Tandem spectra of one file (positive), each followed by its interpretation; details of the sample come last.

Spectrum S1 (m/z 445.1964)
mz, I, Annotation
142.9382, 11, CClO6+
184.0731, 9, C9H12O4+•
225.0729, 6, C9H14NaO5+
391.2101, 4, 
407.2013, 2, 
409.1782, 1, 
409.2190, 37, C20H34NaO7+
445.1958, 100, precursor
Best ion formula, uncertain: C20H35ClNaO7+. Retention time: 13.1 min.

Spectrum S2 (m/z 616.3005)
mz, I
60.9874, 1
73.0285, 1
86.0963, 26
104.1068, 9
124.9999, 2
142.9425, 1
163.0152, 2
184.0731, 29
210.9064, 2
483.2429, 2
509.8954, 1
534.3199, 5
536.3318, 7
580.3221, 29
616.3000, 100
By mass alone: 104.1068 C5H14NO+, 86.0963 C5H12N+. No confident formula. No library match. Retention time: 13.2 min.

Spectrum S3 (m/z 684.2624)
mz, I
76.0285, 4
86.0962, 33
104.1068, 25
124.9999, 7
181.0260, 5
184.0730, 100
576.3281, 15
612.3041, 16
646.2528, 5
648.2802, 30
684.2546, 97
By mass alone: 104.1068 C5H14NO+, 86.0962 C5H12N+. No confident formula. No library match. Retention time: 13.2 min.

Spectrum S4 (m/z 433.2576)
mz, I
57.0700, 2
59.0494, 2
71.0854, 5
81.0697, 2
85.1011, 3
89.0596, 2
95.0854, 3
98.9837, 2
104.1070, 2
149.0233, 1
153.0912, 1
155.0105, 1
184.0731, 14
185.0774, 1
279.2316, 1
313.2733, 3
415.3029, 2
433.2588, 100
By mass alone: 153.0912 C9H13O2+, 104.1070 C5H14NO+, 95.0854 C7H11+, 89.0596 C4H9O2+, 85.1011 C6H13+, 81.0697 C6H9+, 71.0854 C5H11+, 59.0494 C3H7O+, 57.0700 C4H9+. No confident formula. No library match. Retention time: 13.3 min.

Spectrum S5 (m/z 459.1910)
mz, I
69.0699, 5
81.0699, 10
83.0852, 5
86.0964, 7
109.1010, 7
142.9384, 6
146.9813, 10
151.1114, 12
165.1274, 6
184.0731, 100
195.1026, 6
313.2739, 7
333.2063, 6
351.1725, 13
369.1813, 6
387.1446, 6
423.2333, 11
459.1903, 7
By mass alone: 165.1274 C11H17O+, 151.1114 C10H15O+, 109.1010 C8H13+, 86.0964 C5H12N+, 83.0852 C6H11+, 81.0699 C6H9+, 69.0699 C5H9+. No confident formula. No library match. Retention time: 13.3 min.

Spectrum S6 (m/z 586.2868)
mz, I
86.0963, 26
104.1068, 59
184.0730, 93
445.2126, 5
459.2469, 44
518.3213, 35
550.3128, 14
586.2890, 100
By mass alone: 104.1068 C5H14NO+, 86.0963 C5H12N+. No confident formula. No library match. Retention time: 13.3 min.

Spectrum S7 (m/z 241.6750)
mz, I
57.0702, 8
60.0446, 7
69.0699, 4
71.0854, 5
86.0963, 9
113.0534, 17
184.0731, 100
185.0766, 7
No confident formula. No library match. Retention time: 13.3 min.

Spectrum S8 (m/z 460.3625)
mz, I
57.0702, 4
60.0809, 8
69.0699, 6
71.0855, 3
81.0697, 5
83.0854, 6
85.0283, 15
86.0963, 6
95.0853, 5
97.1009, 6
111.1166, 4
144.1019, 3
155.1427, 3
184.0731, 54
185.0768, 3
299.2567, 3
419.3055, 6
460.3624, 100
By mass alone: 155.1427 C10H19O+, 144.1019 C7H14NO2+, 111.1166 C8H15+, 97.1009 C7H13+, 95.0853 C7H11+, 86.0963 C5H12N+, 85.0283 C4H5O2+, 83.0854 C6H11+, 81.0697 C6H9+, 71.0855 C5H11+, 69.0699 C5H9+, 60.0809 C3H10N+, 57.0702 C4H9+. No confident formula. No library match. Retention time: 13.4 min.

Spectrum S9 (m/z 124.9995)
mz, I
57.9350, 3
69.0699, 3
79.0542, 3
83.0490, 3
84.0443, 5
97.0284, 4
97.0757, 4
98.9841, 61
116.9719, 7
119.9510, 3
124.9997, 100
Likely inorganic or metal-containing ion. Retention time: 13.4 min.

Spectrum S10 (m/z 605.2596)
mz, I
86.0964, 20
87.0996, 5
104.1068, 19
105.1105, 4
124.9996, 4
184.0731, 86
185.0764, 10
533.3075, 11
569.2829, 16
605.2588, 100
Precursor loses HCl to 569.2829. By mass alone: 104.1068 C5H14NO+, 86.0964 C5H12N+. No confident formula. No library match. Retention time: 13.4 min.

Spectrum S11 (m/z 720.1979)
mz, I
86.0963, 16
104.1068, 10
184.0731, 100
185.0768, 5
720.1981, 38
By mass alone: 104.1068 C5H14NO+, 86.0963 C5H12N+. No confident formula. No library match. Retention time: 13.4 min.

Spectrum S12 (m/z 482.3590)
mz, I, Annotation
86.0964, 8, C5H12N+
104.1068, 100, C5H14NO+
124.9995, 5, C2H6O4P+
184.0731, 58, C5H15NO4P+
341.3039, 31, C21H41O3+
482.3625, 27, precursor
Tentatively the lipid LPC O-16:0 (C24H52NO6P, [M+H]+). Retention time: 13.4 min.

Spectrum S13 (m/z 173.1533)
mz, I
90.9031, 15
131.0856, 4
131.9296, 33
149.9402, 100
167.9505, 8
Best ion formula, uncertain: C10H21O2+. Another ion of the same compound would help confirm this. Much of the strong signal is not assigned to this ion. Retention time: 13.5 min.

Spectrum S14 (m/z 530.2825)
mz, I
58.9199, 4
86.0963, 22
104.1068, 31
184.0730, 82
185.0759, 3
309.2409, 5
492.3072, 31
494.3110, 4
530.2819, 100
By mass alone: 104.1068 C5H14NO+, 86.0963 C5H12N+. No confident formula. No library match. Retention time: 13.5 min.

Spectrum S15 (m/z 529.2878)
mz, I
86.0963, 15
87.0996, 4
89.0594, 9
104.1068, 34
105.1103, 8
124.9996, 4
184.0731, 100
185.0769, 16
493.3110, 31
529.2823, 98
Precursor loses HCl to 493.3110. By mass alone: 104.1068 C5H14NO+, 89.0594 C4H9O2+, 86.0963 C5H12N+. No confident formula. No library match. Retention time: 13.5 min.

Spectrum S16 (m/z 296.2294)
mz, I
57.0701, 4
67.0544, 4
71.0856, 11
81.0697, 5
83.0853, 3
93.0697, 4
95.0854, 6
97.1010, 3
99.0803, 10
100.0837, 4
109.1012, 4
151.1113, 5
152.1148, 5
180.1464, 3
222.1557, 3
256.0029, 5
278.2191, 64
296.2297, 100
Composition C18H31O3+; not identified further. What was isolated is the M+1 isotope of that ion. Retention time: 13.5 min.

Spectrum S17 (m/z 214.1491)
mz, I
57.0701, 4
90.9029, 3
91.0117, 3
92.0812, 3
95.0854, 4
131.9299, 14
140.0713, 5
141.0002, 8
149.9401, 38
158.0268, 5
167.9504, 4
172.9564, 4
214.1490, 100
No confident formula. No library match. Retention time: 13.5 min.

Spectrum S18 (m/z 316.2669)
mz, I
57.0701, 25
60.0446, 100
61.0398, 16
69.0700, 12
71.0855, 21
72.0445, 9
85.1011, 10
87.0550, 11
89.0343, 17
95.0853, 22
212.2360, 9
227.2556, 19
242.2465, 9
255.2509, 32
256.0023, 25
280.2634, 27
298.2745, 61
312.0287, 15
Best ion formula, uncertain: C17H35N2O3+. What was isolated is the M+1 isotope of that ion. Retention time: 13.6 min.

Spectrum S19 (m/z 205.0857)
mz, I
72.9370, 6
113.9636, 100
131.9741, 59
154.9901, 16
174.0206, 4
Composition C12H13O3+; not identified further. Another ion of the same compound would help confirm this. Much of the strong signal is not assigned to this ion. Retention time: 13.6 min.

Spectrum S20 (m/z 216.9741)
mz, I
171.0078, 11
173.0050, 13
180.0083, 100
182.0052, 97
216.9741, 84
Best ion formula, uncertain: C8H5Cl2N2O+. What was isolated is the M+2 isotope of that ion. Retention time: 13.6 min.

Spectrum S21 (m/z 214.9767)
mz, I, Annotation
171.0081, 12, 
180.0083, 100, C8H5ClN2O+•
214.9769, 41, precursor
Likely formula C8H4Cl2N2O ([M+H]+, ion C8H5Cl2N2O+). Retention time: 13.6 min.
Chance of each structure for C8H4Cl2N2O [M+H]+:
  6,8-dichloro-8H-quinazolin-4-one, O=C1N=CN=C2C1=CC(Cl)=CC2Cl (5%)
  6,8-dichloro-8H-1,7-naphthyridin-4-one, O=C1C=CN=C2C1=CC(Cl)=NC2Cl (4%)
  5,7-dichloro-4aH-quinazolin-4-one, O=C1N=CN=C2C=C(Cl)C=C(Cl)C12 (3%)
  something else (88%)

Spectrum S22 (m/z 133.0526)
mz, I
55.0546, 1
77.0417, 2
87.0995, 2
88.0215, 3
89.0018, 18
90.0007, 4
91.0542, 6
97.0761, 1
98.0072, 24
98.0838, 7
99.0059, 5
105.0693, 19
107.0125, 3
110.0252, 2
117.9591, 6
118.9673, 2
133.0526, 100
By mass alone: 97.0761 C5H9N2+, 91.0542 C7H7+. No confident formula. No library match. Retention time: 13.6 min.

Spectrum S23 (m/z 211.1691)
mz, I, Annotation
55.0546, 24, C4H7+
67.0543, 36, C5H7+
69.0699, 34, C5H9+
81.0698, 59, C6H9+
83.0854, 43, C6H11+
95.0854, 100, C7H11+
97.0645, 26, C6H9O+
97.1011, 24, C7H13+
109.1012, 65, C8H13+
119.0853, 25, 
119.9567, 17, 
128.9508, 16, 
133.1009, 31, C10H13+
147.1164, 17, C11H15+
151.1483, 15, C11H19+
175.1481, 73, C13H19+
193.1587, 29, C13H21O+
211.1689, 47, precursor
Probably FA 13:1;O, C13H24O3, as [M+H-H2O]+. Retention time: 13.6 min.

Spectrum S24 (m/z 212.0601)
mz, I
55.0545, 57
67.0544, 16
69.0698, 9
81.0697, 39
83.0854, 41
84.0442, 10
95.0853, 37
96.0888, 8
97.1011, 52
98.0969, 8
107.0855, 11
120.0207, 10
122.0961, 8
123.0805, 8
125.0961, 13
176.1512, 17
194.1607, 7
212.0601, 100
By mass alone: 123.0805 C8H11O+, 107.0855 C8H11+, 95.0853 C7H11+, 84.0442 C4H6NO+, 83.0854 C6H11+, 81.0697 C6H9+, 69.0698 C5H9+, 67.0544 C5H7+, 55.0545 C4H7+. No confident formula. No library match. Retention time: 13.6 min.

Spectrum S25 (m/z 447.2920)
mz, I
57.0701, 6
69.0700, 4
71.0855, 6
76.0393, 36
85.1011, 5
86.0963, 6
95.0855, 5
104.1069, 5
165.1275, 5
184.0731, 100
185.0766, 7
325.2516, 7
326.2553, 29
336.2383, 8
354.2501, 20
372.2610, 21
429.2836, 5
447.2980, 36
Precursor loses C2H5NO2 to 372.2610. By mass alone: 86.0963 C5H12N+, 76.0393 C2H6NO2+, 71.0855 C5H11+, 57.0701 C4H9+. No confident formula. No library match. Retention time: 13.6 min.

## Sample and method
Species: Homo sapiens
Sample metadata: material: serum; method: LC-MS/MS positive, data-dependent MS2 setting IE2
Project: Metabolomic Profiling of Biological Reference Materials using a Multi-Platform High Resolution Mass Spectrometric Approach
